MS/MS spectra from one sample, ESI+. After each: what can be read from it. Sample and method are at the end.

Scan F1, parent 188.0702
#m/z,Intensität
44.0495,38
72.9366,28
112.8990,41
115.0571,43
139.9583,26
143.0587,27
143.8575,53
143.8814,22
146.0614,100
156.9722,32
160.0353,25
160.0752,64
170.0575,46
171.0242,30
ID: Ion formula probably C11H10NO2+. Some main peaks are unassigned, so the spectrum may be mixed. tR 5.9 min.

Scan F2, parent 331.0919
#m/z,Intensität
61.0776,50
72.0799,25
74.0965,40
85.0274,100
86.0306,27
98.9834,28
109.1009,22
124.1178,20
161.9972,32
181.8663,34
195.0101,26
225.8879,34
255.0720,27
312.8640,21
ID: Low-mass fragments fit 109.1009 C8H13+, 74.0965 C4H12N+, 72.0799 C4H10N+. tR 5.9 min.

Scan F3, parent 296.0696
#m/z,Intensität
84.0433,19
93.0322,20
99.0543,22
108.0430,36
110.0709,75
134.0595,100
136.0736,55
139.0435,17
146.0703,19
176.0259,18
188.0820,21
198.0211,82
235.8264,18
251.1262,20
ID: [M+H]+ of C12H13N3O4S, probably Acetyl-sulfamethoxazole, CC(=O)Nc1ccc(S(=O)(=O)Nc2cc(C)on2)cc1. Class: Benzene and substituted derivatives. Estimated probability 0.81. tR 6.0 min.
Peak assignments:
  84.0433 C4H6NO+
  93.0322 C4H3N3+•
  99.0543 C4H7N2O+
  110.0709 C5H8N3+
  134.0595 C8H8NO+
  146.0703 C8H8N3+
  188.0820 C10H10N3O+
  198.0211 C8H8NO3S+ (loss of C4H6N2O)
Ranked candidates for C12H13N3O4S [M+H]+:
  Acetyl-sulfamethoxazole, CC(=O)Nc1ccc(S(=O)(=O)Nc2cc(C)on2)cc1: 81%
  something else: 19%

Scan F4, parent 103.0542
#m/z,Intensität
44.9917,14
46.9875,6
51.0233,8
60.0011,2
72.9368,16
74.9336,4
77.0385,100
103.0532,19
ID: Ion formula probably C8H7+. Estimated probability 0.81. tR 6.1 min.
Peak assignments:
  51.0233 C4H3+ (loss of C4H4)
  77.0385 C6H5+ (loss of C2H2)
  103.0532 C8H7+ (precursor)

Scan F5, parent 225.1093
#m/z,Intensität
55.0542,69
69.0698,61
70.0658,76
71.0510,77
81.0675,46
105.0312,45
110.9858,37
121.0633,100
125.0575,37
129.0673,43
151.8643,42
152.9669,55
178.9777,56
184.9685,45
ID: Low-mass fragments fit 69.0698 C5H9+, 55.0542 C4H7+. tR 5.9 min.

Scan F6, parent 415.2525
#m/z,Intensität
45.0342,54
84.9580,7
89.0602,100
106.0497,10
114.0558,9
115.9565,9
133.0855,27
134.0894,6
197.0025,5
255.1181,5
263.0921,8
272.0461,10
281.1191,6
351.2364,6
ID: [M+H]+ of C18H38O10, probably Nonaethylene glycol, OCCOCCOCCOCCOCCOCCOCCOCCOCCO. A better scan would help confirm this. Estimated probability 0.86. tR 5.8 min.
Peak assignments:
  45.0342 C2H5O+
  89.0602 C4H9O2+
  133.0855 C6H13O3+
  351.2364 C17H35O7+ (loss of CH2O2 + H2O)
Ranked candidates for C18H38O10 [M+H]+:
  Nonaethylene glycol, OCCOCCOCCOCCOCCOCCOCCOCCOCCO: 86%
  something else: 14%

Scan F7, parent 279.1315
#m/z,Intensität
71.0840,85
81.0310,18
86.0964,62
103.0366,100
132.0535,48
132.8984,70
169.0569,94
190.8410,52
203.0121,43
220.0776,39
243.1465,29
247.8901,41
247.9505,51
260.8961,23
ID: Low-mass fragments fit 86.0964 C5H12N+. tR 5.9 min.

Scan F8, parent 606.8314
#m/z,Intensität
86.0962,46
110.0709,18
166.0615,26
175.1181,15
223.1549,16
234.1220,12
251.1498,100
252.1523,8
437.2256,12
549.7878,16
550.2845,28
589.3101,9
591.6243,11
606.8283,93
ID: Low-mass fragments fit 110.0709 C5H8N3+, 86.0962 C5H12N+. tR 6.1 min.

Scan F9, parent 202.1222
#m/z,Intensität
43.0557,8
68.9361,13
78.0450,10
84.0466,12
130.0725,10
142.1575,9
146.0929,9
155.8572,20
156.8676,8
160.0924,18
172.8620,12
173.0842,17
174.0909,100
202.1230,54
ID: C13H16NO+; most likely C13H15NO as [M+H]+. No structure assigned. tR 5.8 min.

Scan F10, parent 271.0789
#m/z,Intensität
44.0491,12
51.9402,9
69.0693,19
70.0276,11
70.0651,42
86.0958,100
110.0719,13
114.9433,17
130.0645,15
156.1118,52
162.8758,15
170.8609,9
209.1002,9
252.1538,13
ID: Low-mass fragments fit 70.0651 C4H8N+, 69.0693 C5H9+, 44.0491 C2H6N+. tR 6.0 min.

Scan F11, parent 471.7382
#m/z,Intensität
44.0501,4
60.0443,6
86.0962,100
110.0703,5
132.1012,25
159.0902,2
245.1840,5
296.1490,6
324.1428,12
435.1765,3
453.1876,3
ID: Low-mass fragments fit 110.0703 C5H8N3+, 86.0962 C5H12N+, 60.0443 C2H6NO+. tR 6.3 min.

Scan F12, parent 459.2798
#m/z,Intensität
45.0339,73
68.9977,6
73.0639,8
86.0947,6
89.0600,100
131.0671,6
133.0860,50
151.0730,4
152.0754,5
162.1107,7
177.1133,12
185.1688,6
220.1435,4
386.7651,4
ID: [M+H]+ of C20H42O11; probably decaethylene glycol, OCCOCCOCCOCCOCCOCCOCCOCCOCCOCCO or a near isomer. Class: Organooxygen compounds. Estimated probability 0.71. tR 6.1 min.
Peak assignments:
  45.0339 C2H5O+
  68.9977 C3HO2+
  73.0639 C4H9O+
  89.0600 C4H9O2+
  133.0860 C6H13O3+
Ranked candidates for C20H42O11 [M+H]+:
  decaethylene glycol, OCCOCCOCCOCCOCCOCCOCCOCCOCCOCCO: 39%
  something else: 61%

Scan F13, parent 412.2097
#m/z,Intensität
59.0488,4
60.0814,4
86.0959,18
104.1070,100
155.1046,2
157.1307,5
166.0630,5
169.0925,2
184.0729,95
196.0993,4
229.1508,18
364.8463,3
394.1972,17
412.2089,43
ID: A weak lead: LPC 9:1;O, C17H34NO8P, [M+H]+. Estimated probability 0.95. tR 5.9 min.
Peak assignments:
  60.0814 C3H10N+
  86.0959 C5H12N+
  104.1070 C5H14NO+
  166.0630 C5H13NO3P+
  184.0729 C5H15NO4P+
  394.1972 C17H33NO7P+ (loss of H2O)
  412.2089 C17H35NO8P+ (precursor)

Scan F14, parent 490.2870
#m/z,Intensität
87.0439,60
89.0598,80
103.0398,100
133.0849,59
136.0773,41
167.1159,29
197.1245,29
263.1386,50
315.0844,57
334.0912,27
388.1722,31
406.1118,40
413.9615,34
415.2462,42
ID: Low-mass fragments fit 89.0598 C4H9O2+, 87.0439 C4H7O2+. tR 6.0 min.

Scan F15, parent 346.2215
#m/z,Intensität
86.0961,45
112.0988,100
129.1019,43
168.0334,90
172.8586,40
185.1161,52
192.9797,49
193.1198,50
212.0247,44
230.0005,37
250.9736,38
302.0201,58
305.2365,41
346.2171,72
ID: Low-mass fragments fit 129.1019 C6H13N2O+, 86.0961 C5H12N+. tR 6.1 min.

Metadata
Organism or sample type: Homo sapiens
MS platform: 6545 Q-TOF LC/MS
Study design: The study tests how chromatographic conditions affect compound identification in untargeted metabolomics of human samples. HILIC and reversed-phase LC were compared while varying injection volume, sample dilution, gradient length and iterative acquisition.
Dose: 5 uL injection
Method: reversed-phase LC
Study: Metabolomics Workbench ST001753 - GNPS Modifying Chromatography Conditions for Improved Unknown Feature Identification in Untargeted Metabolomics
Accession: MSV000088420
